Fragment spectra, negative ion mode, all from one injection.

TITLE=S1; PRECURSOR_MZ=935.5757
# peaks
301.2115;0.01
379.1245;0.01
397.1391;0.01 C12H31O10P2-
633.3490;0.01
681.3400;0.01
903.4992;0.01
903.5491;0.12 C47H85O12P2- loss of CH4O
932.6376;0.01
935.5828;1.00 C48H89O13P2- precursor
END
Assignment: Ion formula C48H89O13P2-; adduct and structure open. A better scan would help confirm this. Observed at 1.4 min. Energy setting: 30.
Chance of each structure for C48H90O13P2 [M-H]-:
  CCCCCC=CCC=CCC=CCCCCC(=O)OCC(COP(=O)(O)OCC(O)COP(=O)(O)O)OC(=O)CCCCCCCCCCCCCCCCCCCCCCC: 0.18
  CCCCCC=CCC=CCC=CCCCCC(=O)OC(COC(=O)CCCCCCCCCCCCCCCCCCCCCCC)COP(=O)(O)OCC(O)COP(=O)(O)O: 0.05
  CCCCCC=CCC=CCC=CCCCCCCCCC(=O)OCC(COP(=O)(O)OCC(O)COP(=O)(O)O)OC(=O)CCCCCCCCCCCCCCCCCCC: 0.03
  other: 0.74

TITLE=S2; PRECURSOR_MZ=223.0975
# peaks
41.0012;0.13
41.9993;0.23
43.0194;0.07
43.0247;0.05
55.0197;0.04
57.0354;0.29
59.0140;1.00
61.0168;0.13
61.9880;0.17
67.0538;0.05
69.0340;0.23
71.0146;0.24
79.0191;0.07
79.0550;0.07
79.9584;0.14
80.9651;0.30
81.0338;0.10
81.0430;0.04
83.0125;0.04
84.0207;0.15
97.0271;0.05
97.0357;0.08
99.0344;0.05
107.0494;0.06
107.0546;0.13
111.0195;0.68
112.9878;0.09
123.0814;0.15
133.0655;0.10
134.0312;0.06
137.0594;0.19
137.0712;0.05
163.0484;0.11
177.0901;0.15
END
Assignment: Ion formula C12H15O4-; adduct and structure open. Observed at 1.4 min. Energy setting: 30.

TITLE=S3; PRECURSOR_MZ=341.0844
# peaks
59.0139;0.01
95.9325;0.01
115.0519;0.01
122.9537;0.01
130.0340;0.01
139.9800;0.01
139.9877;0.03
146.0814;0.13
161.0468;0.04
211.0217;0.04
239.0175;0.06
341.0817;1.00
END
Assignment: By mass alone: 146.0814 C6H12NO3-, 59.0139 C2H3O2-. Observed at 1.4 min. Energy setting: 30.

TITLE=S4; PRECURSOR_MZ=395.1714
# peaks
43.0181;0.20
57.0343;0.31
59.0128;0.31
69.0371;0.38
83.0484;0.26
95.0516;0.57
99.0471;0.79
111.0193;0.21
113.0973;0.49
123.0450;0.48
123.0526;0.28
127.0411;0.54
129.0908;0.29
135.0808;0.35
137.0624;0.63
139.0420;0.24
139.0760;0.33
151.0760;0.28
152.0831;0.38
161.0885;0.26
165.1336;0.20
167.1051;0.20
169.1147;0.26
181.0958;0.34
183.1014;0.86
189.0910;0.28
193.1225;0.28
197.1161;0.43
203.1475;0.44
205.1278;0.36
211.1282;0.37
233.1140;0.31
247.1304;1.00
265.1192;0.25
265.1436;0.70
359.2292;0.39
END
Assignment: Tentative composition C20H27O8-. A better scan would help confirm this. The spectrum may be mixed. Observed at 1.4 min. Energy setting: 30.

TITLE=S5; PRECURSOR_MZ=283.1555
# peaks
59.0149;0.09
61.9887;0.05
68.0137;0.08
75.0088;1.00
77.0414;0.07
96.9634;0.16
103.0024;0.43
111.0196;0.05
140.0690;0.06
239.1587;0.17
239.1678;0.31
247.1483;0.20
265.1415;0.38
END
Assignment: Tentative composition C15H23O5-. A better scan would help confirm this. The spectrum may be mixed. Observed at 1.4 min. Energy setting: 30.

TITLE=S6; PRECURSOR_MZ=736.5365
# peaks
59.0156;0.01
89.0229;0.07
101.0246;0.01 C4H5O3-
113.0243;0.01
119.0356;0.06 C4H7O4-
143.0338;0.01
149.0474;0.01
161.0445;0.02
179.0548;0.06
556.4727;0.19 C36H62NO3-
574.4707;0.01 C32H64NO7-
574.5012;0.02 C40H64NO-
736.5388;1.00 C42H74NO9- precursor
END
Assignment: Tentative composition C42H74NO9-. Class: Sphingolipids. Observed at 1.4 min. Energy setting: 30.

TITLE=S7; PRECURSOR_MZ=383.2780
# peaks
347.2592;1.00 C22H35O3- loss of 2 H2O
365.2693;0.13 C22H37O4- loss of H2O
END
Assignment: Ion C22H39O5-, likely [M-H]- of C22H40O5; structure open. Observed at 1.5 min. Energy setting: 30.
Chance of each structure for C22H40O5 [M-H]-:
  CCCCC(C)CC(O)CCC1C(O)CC(=O)C1CCCCCCC(=O)O (in silico): 0.07
  CCCCC(C)(O)CC=CC1C(O)CC(=O)C1CCCCCCC(O)CO: 0.03
  CCCCC(C)(C)C(O)CCC1C(O)CC(=O)C1CCCCCCC(=O)O (in silico): 0.03
  other: 0.87

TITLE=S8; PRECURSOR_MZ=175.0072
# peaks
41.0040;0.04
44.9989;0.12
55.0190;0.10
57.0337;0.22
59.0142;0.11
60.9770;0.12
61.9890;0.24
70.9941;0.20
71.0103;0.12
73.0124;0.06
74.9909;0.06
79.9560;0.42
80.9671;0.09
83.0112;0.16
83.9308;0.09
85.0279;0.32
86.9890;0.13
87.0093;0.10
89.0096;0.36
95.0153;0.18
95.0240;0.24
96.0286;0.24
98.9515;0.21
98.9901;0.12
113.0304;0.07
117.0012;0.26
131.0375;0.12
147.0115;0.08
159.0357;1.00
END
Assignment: Tentative composition C6H7O4S-. Some main peaks are unassigned, so the spectrum may be mixed. Observed at 1.5 min. Energy setting: 30.

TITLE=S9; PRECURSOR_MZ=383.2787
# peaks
347.2589;1.00 C22H35O3- loss of 2 H2O
365.2666;0.12
END
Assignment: Ion C22H39O5-, likely [M-H]- of C22H40O5; structure open. Observed at 1.5 min. Energy setting: 30.
Chance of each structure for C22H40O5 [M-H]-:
  CCCCC(C)(O)CC=CC1C(O)CC(=O)C1CCCCCCC(O)CO: 0.07
  CCCCC(C)CC(O)CCC1C(O)CC(=O)C1CCCCCCC(=O)O (in silico): 0.04
  other: 0.89

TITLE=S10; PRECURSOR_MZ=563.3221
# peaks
253.0915;0.28 C9H17O8-
258.0518;0.21 C14H10O5-•
283.2377;0.08
283.2486;0.04
327.2289;0.66
327.2493;0.06
347.2573;0.69 C22H35O3-
365.2700;1.00 C22H37O4-
412.2207;0.12
545.2216;0.12
END
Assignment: Tentative composition C31H47O9-. Observed at 1.5 min. Energy setting: 30.
Chance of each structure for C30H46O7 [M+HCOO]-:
  Cucurbitacin F, CC(C)(O)C=CC(=O)C(C)(O)C1C(O)CC2(C)C3CC=C4C(CC(O)C(O)C4(C)C)C3(C)C(=O)CC12C: 0.14
  other: 0.86

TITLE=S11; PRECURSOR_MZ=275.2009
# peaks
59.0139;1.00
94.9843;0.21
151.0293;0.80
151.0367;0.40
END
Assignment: Tentative composition C18H27O2-. A better scan would help confirm this. Some main peaks are unassigned, so the spectrum may be mixed. Observed at 1.5 min. Energy setting: 30.

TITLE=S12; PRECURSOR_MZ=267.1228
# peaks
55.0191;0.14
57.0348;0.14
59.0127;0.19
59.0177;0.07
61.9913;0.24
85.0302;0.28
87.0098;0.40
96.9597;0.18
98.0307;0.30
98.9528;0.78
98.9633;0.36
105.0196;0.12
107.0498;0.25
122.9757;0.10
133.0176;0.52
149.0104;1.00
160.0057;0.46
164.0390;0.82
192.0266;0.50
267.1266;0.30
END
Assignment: Tentative composition C14H19O5-. This ion alone may not settle the call. Some main peaks are unassigned, so the spectrum may be mixed. The spectrum may be mixed. Observed at 1.5 min. Energy setting: 30.

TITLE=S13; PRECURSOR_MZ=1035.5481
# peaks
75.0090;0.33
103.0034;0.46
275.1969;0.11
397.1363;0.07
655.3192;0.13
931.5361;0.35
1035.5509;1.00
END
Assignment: By mass alone: 103.0034 C3H3O4-, 75.0090 C2H3O3-. Observed at 1.5 min. Energy setting: 30.

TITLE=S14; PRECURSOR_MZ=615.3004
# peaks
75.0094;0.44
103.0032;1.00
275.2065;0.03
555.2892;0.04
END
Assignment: By mass alone: 103.0032 C3H3O4-, 75.0094 C2H3O3-. Observed at 1.5 min. Energy setting: 30.

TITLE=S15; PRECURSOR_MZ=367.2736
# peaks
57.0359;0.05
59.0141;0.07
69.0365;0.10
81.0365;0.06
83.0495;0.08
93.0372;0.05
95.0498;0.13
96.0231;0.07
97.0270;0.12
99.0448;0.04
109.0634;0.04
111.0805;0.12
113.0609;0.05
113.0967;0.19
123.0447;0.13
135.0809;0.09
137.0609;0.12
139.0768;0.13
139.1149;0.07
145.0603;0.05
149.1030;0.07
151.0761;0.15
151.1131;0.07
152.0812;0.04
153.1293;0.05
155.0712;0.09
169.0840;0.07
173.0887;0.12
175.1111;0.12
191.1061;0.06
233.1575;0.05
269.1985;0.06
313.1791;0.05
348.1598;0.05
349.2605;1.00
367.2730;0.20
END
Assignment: By mass alone: 153.1293 C10H17O-, 151.1131 C10H15O-, 59.0141 C2H3O2-. The spectrum may be mixed. Observed at 1.6 min. Energy setting: 30.

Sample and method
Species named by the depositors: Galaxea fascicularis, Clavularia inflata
Instrument: ABI Sciex 6600 TripleTOF
Method: HILIC, negative mode
Material: whole coral holobiont
Treatment: control (27 °C)
Time: 72 h
Sample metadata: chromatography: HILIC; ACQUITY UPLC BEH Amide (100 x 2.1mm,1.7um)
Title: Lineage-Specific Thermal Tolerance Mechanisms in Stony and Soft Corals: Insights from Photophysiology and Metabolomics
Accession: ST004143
